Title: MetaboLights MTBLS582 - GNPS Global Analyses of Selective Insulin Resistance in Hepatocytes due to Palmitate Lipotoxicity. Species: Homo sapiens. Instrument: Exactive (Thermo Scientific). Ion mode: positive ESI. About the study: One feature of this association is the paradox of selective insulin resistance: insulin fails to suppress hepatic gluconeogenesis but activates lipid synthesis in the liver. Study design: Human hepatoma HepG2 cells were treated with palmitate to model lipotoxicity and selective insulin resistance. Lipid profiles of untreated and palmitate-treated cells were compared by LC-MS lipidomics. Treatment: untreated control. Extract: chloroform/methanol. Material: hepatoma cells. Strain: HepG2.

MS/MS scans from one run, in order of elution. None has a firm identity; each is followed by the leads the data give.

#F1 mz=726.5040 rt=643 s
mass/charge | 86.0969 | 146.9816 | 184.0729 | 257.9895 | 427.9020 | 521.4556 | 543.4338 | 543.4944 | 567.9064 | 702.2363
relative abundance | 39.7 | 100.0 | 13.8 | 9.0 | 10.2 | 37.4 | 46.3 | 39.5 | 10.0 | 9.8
Probably PC 30:1, C38H74NO8P, as [M+Na]+.
Annotated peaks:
- 86.0969 C5H12N+
- 146.9816 C2H5NaO4P+
- 184.0729 C9H12O4+•
- 521.4556 C31H62NaO4+

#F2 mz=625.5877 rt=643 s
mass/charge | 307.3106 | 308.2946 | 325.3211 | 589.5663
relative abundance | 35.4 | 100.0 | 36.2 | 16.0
Composition C38H77N2O4+; not identified further.

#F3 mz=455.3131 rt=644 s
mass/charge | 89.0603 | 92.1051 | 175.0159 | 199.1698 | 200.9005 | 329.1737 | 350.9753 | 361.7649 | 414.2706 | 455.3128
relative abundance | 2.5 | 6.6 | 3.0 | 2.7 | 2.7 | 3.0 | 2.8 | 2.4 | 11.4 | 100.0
Composition C27H44NaO4+; not identified further. This ion alone may not settle the call.
